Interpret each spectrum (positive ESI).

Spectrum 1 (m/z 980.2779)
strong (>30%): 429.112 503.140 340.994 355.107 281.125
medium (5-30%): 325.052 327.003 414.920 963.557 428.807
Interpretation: Likely siloxane background ion. A better scan would help confirm this. Elutes at 1065 s.

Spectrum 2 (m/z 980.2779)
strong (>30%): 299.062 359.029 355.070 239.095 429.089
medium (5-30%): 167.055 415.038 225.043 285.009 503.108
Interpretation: Likely siloxane background ion. Elutes at 1065 s.

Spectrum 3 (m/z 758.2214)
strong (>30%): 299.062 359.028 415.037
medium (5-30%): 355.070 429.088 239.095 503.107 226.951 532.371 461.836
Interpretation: Likely siloxane background ion. Elutes at 1066 s.

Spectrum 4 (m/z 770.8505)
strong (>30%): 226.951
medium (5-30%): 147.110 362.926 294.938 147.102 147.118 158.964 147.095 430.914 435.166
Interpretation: Probably not a sample metabolite as such: salt cluster ion, C11H7O18F6Na10+. Elutes at 1066 s.

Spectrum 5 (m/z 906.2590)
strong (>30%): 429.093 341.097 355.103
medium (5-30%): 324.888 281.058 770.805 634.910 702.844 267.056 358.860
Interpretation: Likely siloxane background ion. A better scan would help confirm this. Elutes at 1066 s.

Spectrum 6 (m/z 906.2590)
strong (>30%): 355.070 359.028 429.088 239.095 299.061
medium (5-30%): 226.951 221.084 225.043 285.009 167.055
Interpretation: Likely siloxane background ion. Elutes at 1067 s.

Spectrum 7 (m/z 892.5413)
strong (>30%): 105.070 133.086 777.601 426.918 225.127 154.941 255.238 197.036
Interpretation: Tentative composition C48H78NO14+. Elutes at 1069 s.

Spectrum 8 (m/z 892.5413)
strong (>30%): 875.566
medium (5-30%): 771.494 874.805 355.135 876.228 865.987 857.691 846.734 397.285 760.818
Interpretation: Tentative composition C48H78NO14+. A better scan would help confirm this. Much of the strong signal is not assigned to this ion. Elutes at 1070 s.

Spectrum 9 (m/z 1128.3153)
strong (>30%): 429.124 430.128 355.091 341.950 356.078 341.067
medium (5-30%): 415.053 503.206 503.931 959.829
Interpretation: Likely siloxane background ion. A better scan would help confirm this. Elutes at 1071 s.

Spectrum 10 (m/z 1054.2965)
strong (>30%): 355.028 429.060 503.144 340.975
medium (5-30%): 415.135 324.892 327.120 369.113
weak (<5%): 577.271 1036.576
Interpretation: Likely siloxane background ion. A better scan would help confirm this. Elutes at 1072 s.

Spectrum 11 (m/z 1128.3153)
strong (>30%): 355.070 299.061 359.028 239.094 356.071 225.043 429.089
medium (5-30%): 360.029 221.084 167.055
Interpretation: Likely siloxane background ion. Elutes at 1072 s.

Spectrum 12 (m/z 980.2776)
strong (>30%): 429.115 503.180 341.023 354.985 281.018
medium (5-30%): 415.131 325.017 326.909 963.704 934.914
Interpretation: Likely siloxane background ion. A better scan would help confirm this. Elutes at 1072 s.

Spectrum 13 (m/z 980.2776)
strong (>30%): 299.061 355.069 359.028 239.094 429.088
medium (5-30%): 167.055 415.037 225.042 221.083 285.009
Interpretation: Likely siloxane background ion. Elutes at 1073 s.

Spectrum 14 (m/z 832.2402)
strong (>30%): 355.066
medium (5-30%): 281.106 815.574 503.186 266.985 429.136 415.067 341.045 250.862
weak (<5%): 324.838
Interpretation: Likely siloxane background ion. A better scan would help confirm this. Elutes at 1073 s.

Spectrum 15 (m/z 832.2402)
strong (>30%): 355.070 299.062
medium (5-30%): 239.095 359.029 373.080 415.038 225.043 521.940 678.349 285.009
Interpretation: Likely siloxane background ion. A better scan would help confirm this. Elutes at 1073 s.

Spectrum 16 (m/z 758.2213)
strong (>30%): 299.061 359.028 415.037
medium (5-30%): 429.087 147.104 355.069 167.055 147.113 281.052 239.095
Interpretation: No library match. Formula: undetermined. Low-mass fragments fit 147.113 C6H15N2O2+. Elutes at 1074 s.

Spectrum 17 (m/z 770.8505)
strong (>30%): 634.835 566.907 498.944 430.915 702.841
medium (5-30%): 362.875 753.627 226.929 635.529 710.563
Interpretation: Probably not a sample metabolite as such: salt cluster ion, C11H7O18F6Na10+. A better scan would help confirm this. Elutes at 1075 s.

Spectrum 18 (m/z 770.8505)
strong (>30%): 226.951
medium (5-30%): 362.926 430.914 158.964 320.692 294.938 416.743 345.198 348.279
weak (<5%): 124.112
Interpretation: Probably not a sample metabolite as such: salt cluster ion, C11H7O18F6Na10+. A better scan would help confirm this. Elutes at 1076 s.

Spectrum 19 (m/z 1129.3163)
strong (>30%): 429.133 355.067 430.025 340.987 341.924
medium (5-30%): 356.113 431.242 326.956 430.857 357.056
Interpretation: Likely siloxane background ion. A better scan would help confirm this. Elutes at 1076 s.

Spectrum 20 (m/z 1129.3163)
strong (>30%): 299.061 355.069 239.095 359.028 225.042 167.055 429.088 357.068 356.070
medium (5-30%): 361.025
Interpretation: Likely siloxane background ion. Elutes at 1076 s.

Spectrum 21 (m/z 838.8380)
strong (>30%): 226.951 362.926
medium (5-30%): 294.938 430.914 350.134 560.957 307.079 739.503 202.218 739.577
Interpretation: Probably not a sample metabolite as such: salt cluster ion, C12H8O20F6Na11+. Elutes at 1077 s.

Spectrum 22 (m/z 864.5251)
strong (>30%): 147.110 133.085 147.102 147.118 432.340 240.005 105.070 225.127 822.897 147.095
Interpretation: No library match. Formula: undetermined. Low-mass fragments fit 133.085 C6H13O3+, 105.070 C8H9+. Often a marker: 133.085 (polyethylene glycol unit); isomers are possible. Elutes at 1078 s.

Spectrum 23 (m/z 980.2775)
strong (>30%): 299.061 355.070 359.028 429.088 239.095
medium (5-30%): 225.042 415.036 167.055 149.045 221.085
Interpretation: Likely siloxane background ion. Elutes at 1080 s.

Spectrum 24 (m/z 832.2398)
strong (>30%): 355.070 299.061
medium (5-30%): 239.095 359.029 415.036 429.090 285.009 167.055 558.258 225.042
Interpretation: Likely siloxane background ion. Elutes at 1081 s.

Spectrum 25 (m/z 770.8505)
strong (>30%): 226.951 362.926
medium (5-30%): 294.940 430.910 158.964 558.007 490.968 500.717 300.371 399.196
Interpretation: Probably not a sample metabolite as such: salt cluster ion, C11H7O18F6Na10+. Elutes at 1083 s.

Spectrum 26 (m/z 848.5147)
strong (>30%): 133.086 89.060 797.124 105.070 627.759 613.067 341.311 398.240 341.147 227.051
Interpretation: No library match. Formula: undetermined. Low-mass fragments fit 133.086 C6H13O3+, 105.070 C8H9+, 89.060 C4H9O2+. Often a marker: 133.086 (polyethylene glycol unit), 89.060 (polyethylene glycol unit); isomers are possible. Elutes at 1085 s.

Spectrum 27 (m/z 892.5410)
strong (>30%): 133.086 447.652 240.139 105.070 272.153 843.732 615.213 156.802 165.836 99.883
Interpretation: Tentative composition C48H78NO14+. Much of the strong signal is not assigned to this ion. Elutes at 1085 s.

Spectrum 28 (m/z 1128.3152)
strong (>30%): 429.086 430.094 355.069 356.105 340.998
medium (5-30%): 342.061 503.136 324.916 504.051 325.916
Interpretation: Likely siloxane background ion. A better scan would help confirm this. Elutes at 1086 s.

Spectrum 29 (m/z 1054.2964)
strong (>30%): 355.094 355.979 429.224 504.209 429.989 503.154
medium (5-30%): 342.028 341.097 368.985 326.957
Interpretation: Likely siloxane background ion. A better scan would help confirm this. Elutes at 1087 s.

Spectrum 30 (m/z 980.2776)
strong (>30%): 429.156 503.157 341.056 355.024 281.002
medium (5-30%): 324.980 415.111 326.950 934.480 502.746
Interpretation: Likely siloxane background ion. A better scan would help confirm this. Elutes at 1087 s.

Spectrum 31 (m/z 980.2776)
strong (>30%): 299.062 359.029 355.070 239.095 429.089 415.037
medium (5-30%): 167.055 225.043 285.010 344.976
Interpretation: Likely siloxane background ion. Elutes at 1088 s.

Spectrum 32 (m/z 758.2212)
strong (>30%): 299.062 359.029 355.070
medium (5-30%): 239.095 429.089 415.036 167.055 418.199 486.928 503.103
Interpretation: Likely siloxane background ion. A better scan would help confirm this. Elutes at 1088 s.

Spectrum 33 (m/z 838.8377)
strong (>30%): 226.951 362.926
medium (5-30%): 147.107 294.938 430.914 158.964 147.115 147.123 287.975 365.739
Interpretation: Probably not a sample metabolite as such: salt cluster ion, C12H8O20F6Na11+. Elutes at 1088 s.

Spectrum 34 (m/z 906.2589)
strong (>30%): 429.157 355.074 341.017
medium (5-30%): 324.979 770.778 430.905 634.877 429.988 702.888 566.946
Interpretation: Likely siloxane background ion. A better scan would help confirm this. Elutes at 1089 s.

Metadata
Sample origin: Komagataella phaffii
Mass spectrometer: Orbitrap ID-X
Preparation in this study: Reverse phase Acquity HSS T3 column (2.1x150 mm, 1.8 um), ACN/water and IPA/ACN with ammonium formate and formic acid, 23 min gradient; Orbitrap ID-X, positive mode, MSn with ion trap MS3.
Method: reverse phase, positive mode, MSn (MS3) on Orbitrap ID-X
Material: yeast cells
Project: Komagataella phaffii lipids RP IDX
